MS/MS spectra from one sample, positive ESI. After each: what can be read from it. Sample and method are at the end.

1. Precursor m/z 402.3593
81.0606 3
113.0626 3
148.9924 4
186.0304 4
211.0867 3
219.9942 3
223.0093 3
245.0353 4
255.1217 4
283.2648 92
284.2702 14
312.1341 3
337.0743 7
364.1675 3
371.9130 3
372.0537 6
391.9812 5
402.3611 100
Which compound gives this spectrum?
Ion formula probably C23H48NO4+. It comes off at 315 s.
Assigned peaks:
  m/z 283.2648 C18H35O2+
  m/z 402.3611 C23H48NO4+ (precursor)

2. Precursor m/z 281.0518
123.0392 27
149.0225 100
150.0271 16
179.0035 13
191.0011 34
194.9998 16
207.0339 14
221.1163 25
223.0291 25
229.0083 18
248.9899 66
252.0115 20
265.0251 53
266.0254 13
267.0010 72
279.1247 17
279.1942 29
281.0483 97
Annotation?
No formula scored well. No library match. It comes off at 321 s.

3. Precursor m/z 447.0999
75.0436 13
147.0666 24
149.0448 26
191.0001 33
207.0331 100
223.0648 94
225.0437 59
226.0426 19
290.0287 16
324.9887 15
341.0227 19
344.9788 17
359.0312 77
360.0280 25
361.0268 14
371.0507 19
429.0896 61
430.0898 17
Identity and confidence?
Likely siloxane background ion. It comes off at 316 s.

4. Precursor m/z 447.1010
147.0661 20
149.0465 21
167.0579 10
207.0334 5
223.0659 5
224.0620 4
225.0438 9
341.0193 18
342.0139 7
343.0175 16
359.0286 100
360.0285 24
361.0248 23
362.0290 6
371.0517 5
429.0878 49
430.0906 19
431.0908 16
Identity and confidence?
Likely siloxane background ion. It comes off at 316 s.

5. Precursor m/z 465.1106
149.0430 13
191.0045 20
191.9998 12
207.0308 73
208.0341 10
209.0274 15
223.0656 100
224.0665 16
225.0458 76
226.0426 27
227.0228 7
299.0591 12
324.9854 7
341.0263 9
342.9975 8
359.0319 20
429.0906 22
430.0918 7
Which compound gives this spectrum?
Likely siloxane background ion. It comes off at 315 s.

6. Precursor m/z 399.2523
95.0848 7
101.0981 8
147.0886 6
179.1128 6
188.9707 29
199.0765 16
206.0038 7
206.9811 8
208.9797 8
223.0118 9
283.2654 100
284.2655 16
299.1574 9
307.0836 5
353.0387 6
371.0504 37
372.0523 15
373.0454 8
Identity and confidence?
Ion formula probably C18H40O7P+. Some main peaks are unassigned, so the spectrum may be mixed. It comes off at 314 s.

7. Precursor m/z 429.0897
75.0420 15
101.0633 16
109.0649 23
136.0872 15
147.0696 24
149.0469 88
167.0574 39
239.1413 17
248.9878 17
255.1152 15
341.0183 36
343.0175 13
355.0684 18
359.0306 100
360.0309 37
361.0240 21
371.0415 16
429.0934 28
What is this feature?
Small ions: 136.0872 C7H10N3+. No formula scored well. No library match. It comes off at 321 s.

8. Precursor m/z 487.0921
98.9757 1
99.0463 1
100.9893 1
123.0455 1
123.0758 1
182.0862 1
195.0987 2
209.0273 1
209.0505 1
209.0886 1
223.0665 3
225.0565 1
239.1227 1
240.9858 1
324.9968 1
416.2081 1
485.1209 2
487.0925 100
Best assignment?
Small ions: 123.0455 C7H7O2+. No formula scored well. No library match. It comes off at 314 s.

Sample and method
Species: Paraeggerthella hongkongensis
MS platform: maXis
Preparation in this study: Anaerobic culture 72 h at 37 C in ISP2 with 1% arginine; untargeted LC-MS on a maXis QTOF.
Run details: setting: anaerobic, 37 C; strain: RC22A; medium: ISP2 with 1% arginine; time: 72 h; method: maXis
Study: UCSF E lenta cultures of 30 isolates
